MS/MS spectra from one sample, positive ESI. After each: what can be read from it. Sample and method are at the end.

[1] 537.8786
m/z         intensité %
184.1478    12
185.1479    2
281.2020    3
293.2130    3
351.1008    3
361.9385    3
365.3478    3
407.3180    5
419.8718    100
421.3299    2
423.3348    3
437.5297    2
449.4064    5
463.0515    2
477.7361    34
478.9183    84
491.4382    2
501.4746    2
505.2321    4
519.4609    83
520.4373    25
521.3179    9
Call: Likely inorganic or metal-containing ion. This scan alone may not settle the call. Confidence 0.78. RT = 512 s

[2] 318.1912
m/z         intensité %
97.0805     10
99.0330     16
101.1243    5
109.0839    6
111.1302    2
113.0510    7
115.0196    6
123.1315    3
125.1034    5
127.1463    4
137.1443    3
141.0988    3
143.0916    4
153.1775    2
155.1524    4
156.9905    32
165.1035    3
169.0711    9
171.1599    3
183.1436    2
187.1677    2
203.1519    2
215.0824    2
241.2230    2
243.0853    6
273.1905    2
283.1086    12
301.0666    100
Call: Composition C15H28NO6+; not identified further. This scan alone may not settle the call. Much of the strong signal is not assigned to this ion. RT = 506 s

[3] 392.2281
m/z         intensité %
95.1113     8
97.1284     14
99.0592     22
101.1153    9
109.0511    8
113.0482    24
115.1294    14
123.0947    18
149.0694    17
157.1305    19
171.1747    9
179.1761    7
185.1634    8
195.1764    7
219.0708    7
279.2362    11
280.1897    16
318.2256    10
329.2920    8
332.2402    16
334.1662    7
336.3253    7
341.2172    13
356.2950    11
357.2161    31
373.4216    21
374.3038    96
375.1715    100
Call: Best ion formula, uncertain: C18H34NO8+. This scan alone may not settle the call. RT = 513 s

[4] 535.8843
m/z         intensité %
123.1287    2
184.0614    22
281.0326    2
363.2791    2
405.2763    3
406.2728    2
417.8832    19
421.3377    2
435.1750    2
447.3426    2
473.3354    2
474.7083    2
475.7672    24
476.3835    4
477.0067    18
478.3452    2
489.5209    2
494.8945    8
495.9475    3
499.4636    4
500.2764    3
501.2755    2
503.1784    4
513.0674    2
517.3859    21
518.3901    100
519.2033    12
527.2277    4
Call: Likely inorganic or metal-containing ion. This scan alone may not settle the call. Confidence 0.78. RT = 509 s

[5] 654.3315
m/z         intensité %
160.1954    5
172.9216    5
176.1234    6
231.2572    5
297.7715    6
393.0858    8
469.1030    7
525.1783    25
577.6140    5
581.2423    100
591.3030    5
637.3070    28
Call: Best ion formula, uncertain: C33H54NO8P2+. Confidence 0.58. RT = 476 s.
Assigned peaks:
393.0858 C15H23O8P2+
525.1783 C25H35O8P2+
581.2423 C29H43O8P2+ loss of C4H11N
637.3070 C33H51O8P2+ loss of NH3
Structure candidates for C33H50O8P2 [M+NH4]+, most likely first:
CC(C)(C)c1ccc(OP2(=O)OCC3(CO2)COP(=O)(Oc2ccc(C(C)(C)C)cc2C(C)(C)C)OC3)c(C(C)(C)C)c1: 0.33
not listed: 0.67

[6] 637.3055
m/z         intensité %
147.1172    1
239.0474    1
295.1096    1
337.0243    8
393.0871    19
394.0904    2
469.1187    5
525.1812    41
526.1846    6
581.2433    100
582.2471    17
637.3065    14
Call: Best ion formula, uncertain: C33H51O8P2+. Confidence 0.58. RT = 473 s.
Assigned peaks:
337.0243 C11H15O8P2+
393.0871 C15H23O8P2+
469.1187 C21H27O8P2+
525.1812 C25H35O8P2+
581.2433 C29H43O8P2+ loss of C4H8
637.3065 C33H51O8P2+ precursor
Structure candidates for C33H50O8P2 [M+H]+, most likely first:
CC(C)(C)c1ccc(OP2(=O)OCC3(CO2)COP(=O)(Oc2ccc(C(C)(C)C)cc2C(C)(C)C)OC3)c(C(C)(C)C)c1: 0.47
not listed: 0.53

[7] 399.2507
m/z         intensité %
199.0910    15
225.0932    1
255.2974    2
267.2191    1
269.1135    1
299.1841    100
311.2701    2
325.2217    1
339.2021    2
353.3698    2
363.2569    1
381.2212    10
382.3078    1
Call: Composition C18H40O7P+; not identified further. This scan alone may not settle the call. RT = 520 s

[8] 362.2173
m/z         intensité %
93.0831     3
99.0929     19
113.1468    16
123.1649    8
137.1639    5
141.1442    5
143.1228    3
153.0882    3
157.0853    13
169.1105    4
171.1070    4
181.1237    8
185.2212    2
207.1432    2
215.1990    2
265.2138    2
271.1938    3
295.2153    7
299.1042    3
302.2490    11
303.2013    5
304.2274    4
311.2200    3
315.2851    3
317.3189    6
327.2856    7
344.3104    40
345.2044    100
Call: Composition C17H32NO7+; not identified further. This scan alone may not settle the call. RT = 513 s

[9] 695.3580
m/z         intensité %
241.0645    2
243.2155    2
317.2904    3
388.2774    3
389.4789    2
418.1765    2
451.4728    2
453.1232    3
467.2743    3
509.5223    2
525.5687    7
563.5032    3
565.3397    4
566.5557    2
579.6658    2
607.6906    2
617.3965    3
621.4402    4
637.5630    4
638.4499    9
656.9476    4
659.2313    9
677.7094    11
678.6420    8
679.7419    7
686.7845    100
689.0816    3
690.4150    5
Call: Best ion formula, uncertain: C35H57N2O8P2+. This ion alone may not settle the call. Much of the strong signal is not assigned to this ion. RT = 477 s

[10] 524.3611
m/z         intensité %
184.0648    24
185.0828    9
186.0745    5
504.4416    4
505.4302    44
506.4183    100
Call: Composition C26H53NO7P+; not identified further. The selected precursor is its M+2 isotope peak. RT = 469 s

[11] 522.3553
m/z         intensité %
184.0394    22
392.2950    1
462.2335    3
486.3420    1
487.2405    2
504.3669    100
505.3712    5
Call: Composition C26H53NO7P+; not identified further. This scan alone may not settle the call. Much of the strong signal is not assigned to this ion. RT = 499 s

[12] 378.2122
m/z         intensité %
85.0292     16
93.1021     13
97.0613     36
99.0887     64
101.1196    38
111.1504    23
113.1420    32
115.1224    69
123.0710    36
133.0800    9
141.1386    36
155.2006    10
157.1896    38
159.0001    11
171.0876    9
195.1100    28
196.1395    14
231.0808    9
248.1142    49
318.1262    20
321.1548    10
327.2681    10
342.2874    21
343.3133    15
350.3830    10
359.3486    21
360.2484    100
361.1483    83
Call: Fragments with one fitting formula: 171.0876 C6H11N4O2+, 141.1386 C8H17N2+, 115.1224 C6H15N2+. RT = 474 s

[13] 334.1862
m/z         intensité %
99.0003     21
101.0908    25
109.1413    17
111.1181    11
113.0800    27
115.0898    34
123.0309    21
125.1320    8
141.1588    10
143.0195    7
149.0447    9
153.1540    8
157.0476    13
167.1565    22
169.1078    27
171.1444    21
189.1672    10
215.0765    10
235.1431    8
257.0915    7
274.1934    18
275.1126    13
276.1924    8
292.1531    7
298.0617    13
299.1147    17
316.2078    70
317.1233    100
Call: Precursor loses C3H9N to 275.1126. Fragments with one fitting formula: 169.1078 C7H13N4O+, 149.0447 C5H9O5+, 125.1320 C9H17+. RT = 515 s

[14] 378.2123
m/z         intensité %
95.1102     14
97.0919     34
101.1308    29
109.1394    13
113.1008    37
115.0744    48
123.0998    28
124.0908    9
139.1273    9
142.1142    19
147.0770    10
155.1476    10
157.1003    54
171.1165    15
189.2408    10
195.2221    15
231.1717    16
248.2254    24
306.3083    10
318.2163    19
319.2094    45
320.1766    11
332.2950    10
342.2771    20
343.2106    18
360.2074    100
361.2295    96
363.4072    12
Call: Best ion formula, uncertain: C17H32NO8+. This scan alone may not settle the call. RT = 512 s

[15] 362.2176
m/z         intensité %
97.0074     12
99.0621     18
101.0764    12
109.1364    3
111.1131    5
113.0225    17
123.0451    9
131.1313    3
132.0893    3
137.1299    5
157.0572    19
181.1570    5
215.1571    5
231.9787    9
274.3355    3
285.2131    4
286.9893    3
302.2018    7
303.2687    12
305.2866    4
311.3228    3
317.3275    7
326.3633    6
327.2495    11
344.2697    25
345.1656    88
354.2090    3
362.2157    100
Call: Best ion formula, uncertain: C17H32NO7+. This scan alone may not settle the call. RT = 492 s

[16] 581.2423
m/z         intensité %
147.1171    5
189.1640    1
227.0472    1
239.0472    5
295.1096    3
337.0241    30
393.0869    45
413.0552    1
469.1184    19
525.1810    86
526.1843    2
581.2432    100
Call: Precursor loses C4H8 to 525.1810. Fragments with one fitting formula: 147.1171 C11H15+. Candidate ion formulas, none certain: C29H43O8P2+ (score 0.14, explains 96%). RT = 477 s

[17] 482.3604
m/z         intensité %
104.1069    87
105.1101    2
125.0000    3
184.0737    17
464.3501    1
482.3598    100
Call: Probably LPC O-16:0, C24H52NO6P, as [M+H]+. Confidence 0.84. RT = 495 s.
Assigned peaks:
104.1069 C5H14NO+
184.0737 C5H15NO4P+
482.3598 C24H53NO6P+ precursor

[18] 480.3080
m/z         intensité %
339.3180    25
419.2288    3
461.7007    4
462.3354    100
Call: Best ion formula, uncertain: C23H47NO7P+. Much of the strong signal is not assigned to this ion. RT = 485 s

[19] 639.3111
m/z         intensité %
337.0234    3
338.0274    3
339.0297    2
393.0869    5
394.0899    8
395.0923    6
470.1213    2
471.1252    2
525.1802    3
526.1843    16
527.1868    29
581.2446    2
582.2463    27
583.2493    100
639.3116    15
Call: Precursor loses C4H8 to 583.2493. Candidate ion formulas, none certain: C31H47N2O12+ (score 0.13, explains 66%). RT = 477 s

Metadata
Acquired on: LTQ Velos ETD
Study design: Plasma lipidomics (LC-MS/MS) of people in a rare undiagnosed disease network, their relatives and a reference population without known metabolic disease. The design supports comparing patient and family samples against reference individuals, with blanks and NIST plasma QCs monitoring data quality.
Method: LC-MS/MS lipidomics positive mode
Run type: pooled QC
Study: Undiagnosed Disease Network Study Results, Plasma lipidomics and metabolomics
